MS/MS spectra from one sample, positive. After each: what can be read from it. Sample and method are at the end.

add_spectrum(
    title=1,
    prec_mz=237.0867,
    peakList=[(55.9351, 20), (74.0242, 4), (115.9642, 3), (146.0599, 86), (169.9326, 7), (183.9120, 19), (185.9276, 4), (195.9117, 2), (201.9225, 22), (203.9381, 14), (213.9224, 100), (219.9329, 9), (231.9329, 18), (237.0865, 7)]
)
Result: Ion formula probably C11H13N2O4+. Some main peaks are unassigned, so the spectrum may be mixed. Eluted at 1.0 min.

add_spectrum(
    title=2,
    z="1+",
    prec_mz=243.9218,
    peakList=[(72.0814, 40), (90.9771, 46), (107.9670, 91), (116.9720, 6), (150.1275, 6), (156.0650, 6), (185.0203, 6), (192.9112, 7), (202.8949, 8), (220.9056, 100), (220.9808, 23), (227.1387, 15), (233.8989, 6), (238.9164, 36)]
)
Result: Likely inorganic or metal-containing ion. Confidence 0.65. Eluted at 0.5 min.

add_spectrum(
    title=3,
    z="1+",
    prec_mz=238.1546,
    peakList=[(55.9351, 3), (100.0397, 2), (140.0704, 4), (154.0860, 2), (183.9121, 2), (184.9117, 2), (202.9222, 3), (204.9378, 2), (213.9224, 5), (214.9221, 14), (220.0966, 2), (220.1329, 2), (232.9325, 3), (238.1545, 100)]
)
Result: Fragments with one fitting formula: 140.0704 C7H10NO2+, 100.0397 C4H6NO2+. Eluted at 1.2 min.

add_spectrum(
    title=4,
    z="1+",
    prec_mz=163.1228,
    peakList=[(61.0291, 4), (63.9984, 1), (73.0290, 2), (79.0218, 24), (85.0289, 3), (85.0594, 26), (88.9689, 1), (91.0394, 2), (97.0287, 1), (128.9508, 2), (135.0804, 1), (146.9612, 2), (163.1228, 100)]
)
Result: Unassigned. Eluted at 0.7 min.

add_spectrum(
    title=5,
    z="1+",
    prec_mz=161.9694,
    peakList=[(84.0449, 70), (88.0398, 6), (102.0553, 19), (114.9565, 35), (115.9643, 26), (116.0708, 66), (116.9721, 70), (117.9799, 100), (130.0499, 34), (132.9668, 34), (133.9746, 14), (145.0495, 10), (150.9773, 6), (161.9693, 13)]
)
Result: Precursor loses CO to 133.9746, CO2 to 117.9799, CH2O2 to 115.9643. Eluted at 0.8 min.

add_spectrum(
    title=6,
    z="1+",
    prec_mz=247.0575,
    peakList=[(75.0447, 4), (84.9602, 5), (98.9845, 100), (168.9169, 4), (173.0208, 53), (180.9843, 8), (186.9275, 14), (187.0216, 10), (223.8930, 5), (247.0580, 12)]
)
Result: Ion formula probably C11H12NaO5+. Another ion of the same compound would help confirm this. Confidence 0.85. Eluted at 0.8 min.
Fragment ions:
173.0208 = C8H6NaO3+ (loss of C3H6O2)
247.0580 = C11H12NaO5+ (precursor)

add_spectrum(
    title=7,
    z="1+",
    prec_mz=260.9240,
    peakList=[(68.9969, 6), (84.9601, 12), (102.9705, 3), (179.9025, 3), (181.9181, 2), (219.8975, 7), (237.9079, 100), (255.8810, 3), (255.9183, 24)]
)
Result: Likely inorganic or metal-containing ion. Confidence 0.80. Eluted at 0.5 min.

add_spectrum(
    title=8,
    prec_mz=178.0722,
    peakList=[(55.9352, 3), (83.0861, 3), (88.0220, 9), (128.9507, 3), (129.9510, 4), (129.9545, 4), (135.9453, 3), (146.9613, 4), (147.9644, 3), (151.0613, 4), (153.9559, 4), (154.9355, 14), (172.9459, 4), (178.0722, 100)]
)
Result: Ion formula probably C7H8N5O+. This scan alone may not settle the call. Eluted at 1.1 min.

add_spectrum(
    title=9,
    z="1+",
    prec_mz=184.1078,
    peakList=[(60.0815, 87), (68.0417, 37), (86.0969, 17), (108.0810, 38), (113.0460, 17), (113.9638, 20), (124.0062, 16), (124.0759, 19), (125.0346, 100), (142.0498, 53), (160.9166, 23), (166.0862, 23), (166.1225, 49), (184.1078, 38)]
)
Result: Likely formula C8H13N3O2 ([M+H]+, ion C8H14N3O2+). Eluted at 0.6 min.

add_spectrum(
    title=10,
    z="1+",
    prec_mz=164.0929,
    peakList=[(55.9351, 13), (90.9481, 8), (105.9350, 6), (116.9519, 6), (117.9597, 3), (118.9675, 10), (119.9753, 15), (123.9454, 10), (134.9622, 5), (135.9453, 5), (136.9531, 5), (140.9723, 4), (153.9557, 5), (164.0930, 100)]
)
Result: Unassigned. Eluted at 1.0 min.

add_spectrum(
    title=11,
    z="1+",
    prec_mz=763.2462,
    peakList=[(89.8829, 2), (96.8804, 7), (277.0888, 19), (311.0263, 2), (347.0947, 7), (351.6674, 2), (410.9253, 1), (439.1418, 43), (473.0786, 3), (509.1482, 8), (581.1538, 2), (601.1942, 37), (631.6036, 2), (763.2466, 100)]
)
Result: Precursor loses C6H10O5 to 601.1942, C12H20O10 to 439.1418. Eluted at 0.6 min.

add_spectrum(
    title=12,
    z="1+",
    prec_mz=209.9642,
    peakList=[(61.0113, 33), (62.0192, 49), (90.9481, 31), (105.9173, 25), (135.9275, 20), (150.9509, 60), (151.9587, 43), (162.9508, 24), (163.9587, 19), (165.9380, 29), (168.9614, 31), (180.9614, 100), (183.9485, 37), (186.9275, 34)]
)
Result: Likely inorganic or metal-containing ion. Confidence 0.80. Eluted at 0.8 min.

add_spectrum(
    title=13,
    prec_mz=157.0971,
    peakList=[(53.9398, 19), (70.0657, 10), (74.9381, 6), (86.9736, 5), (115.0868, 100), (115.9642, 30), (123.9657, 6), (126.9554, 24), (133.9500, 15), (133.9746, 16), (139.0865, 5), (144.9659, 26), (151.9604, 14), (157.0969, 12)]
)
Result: Likely formula C7H12N2O2 ([M+H]+, ion C7H13N2O2+). Some main peaks are unassigned, so the spectrum may be mixed. Eluted at 1.0 min.

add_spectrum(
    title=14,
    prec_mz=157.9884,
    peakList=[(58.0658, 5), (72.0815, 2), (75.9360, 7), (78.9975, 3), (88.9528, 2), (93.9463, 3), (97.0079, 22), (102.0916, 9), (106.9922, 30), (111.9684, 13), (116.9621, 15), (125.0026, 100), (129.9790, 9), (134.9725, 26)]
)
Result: Reads as calcium adduct ion (CaC5H5NONa+). Confidence 0.66. Eluted at 0.5 min.

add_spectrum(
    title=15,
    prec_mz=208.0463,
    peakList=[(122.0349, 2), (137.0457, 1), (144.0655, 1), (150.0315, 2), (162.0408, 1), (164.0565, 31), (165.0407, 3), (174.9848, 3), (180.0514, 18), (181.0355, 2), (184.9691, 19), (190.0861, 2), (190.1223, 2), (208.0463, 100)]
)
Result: [M+H]+ of C7H5N5O3; a weak lead is Pterin-6-carboxylic acid, N=c1nc(O)c2nc(C(=O)O)cnc2[nH]1 or something close to it. Class: Pteridines and derivatives. Confidence 0.52. Eluted at 1.0 min.
Candidates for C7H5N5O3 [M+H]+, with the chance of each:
47% Pterin-6-carboxylic acid, N=c1nc(O)c2nc(C(=O)O)cnc2[nH]1
26% 2-amino-4-hydroxypteridine-7-carboxylic acid, Nc1nc(O)c2ncc(C(=O)O)nc2n1
27% not listed
Fragment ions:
122.0349 = C5H4N3O+ (loss of C2H2N2O2)
164.0565 = C6H6N5O+ (loss of CO2)
165.0407 = C6H5N4O2+ (loss of HNCO)
180.0514 = C6H6N5O2+ (loss of CO)
181.0355 = C6H5N4O3+ (loss of HCN)
208.0463 = C7H6N5O3+ (precursor)

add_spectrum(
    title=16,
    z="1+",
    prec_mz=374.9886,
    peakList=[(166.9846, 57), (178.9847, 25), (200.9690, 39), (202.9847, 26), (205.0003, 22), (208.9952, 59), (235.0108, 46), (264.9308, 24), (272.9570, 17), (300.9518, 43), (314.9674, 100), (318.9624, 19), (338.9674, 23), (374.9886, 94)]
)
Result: Likely inorganic or metal-containing ion. Confidence 0.80. Eluted at 0.7 min.

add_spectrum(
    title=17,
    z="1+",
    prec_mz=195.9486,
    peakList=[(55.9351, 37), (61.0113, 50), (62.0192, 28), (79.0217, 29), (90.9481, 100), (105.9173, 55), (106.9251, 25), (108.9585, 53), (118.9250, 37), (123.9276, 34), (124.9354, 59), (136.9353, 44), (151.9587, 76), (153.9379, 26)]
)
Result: Likely inorganic or metal-containing ion. Confidence 0.80. Eluted at 0.8 min.

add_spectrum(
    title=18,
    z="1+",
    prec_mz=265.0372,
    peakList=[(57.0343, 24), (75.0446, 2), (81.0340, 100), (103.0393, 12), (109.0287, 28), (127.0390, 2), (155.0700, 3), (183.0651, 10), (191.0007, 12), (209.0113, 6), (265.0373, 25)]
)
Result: Ion formula probably C9H13O7S+. Confidence 0.66. Eluted at 0.7 min.
Fragment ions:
57.0343 = C3H5O+
81.0340 = C5H5O+
103.0393 = C4H7O3+
109.0287 = C6H5O2+
183.0651 = C9H11O4+ (loss of H2O3S)
191.0007 = C6H7O5S+ (loss of C3H6O2)
209.0113 = C6H9O6S+ (loss of C3H4O)
265.0373 = C9H13O7S+ (precursor)

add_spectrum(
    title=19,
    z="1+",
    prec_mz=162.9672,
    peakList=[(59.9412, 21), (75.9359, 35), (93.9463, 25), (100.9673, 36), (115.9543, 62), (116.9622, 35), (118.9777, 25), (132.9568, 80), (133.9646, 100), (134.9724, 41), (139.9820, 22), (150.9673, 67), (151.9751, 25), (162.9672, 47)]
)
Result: Likely inorganic or metal-containing ion. Confidence 0.80. Eluted at 0.5 min.

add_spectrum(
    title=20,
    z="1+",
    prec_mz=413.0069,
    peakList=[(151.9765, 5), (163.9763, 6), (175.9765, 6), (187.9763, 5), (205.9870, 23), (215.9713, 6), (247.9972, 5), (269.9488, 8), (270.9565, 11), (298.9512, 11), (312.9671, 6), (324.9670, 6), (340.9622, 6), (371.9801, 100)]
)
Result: Likely inorganic or metal-containing ion. Confidence 0.80. Eluted at 0.7 min.

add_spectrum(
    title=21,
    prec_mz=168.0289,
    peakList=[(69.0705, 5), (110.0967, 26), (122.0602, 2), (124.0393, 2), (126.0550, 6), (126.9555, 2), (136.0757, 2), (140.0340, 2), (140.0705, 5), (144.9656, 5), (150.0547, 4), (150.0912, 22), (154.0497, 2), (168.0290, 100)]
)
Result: Fragments with one fitting formula: 140.0340 C6H6NO3+, 124.0393 C6H6NO2+. Eluted at 1.1 min.

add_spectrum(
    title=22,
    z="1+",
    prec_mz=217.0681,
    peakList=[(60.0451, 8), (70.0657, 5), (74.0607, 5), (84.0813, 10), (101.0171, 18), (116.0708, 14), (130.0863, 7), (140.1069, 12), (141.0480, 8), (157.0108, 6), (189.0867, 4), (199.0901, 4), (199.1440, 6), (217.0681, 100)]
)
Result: No confident match or formula. Eluted at 0.6 min.

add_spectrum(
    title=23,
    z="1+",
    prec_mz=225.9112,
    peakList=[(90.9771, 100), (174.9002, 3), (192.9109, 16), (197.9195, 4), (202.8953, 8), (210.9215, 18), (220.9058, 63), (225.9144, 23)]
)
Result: Likely inorganic or metal-containing ion. Confidence 0.80. Eluted at 0.5 min.

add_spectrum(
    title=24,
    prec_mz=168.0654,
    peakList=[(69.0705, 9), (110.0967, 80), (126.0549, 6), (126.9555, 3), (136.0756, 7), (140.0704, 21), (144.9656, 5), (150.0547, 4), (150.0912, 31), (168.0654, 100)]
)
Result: Ion formula probably C8H10NO3+. Eluted at 1.2 min.

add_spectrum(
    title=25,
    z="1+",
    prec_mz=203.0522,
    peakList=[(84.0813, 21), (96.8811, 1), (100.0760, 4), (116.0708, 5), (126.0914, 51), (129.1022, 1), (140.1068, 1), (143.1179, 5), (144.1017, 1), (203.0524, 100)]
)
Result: Unknown. Eluted at 0.6 min.

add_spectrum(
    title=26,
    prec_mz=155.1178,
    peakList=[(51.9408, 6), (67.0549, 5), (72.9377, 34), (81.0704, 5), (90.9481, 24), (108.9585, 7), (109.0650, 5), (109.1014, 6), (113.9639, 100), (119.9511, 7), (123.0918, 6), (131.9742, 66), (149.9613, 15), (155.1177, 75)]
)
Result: Ion formula probably C8H15N2O+. This spectrum alone may not be enough to confirm it. Some main peaks are unassigned, so the spectrum may be mixed. Eluted at 1.1 min.

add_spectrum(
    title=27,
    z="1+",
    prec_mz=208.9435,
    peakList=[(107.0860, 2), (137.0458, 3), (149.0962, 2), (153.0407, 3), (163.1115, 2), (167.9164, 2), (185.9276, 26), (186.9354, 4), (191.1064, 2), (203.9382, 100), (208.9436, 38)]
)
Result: Likely inorganic or metal-containing ion. Confidence 0.80. Eluted at 1.0 min.

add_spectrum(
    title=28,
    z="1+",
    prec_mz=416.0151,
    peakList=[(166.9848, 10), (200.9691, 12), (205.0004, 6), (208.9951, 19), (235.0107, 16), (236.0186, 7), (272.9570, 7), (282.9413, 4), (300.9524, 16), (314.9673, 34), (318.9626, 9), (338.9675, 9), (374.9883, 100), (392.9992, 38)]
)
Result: Likely inorganic or metal-containing ion. Confidence 0.65. Eluted at 0.7 min.

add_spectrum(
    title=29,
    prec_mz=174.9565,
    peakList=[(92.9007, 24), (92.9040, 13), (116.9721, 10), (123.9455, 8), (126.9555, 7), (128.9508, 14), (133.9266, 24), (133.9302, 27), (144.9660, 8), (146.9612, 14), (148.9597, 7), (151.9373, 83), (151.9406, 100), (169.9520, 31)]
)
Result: Likely inorganic or metal-containing ion. Confidence 0.65. Eluted at 0.8 min.

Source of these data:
Source given for the study: environmental samples
Mass spectrometer: QExactive+
Material: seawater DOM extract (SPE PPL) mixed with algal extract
Treatment: algal extract only
Data set: DOM LCMS Interlab Ring Trial - Lab 9
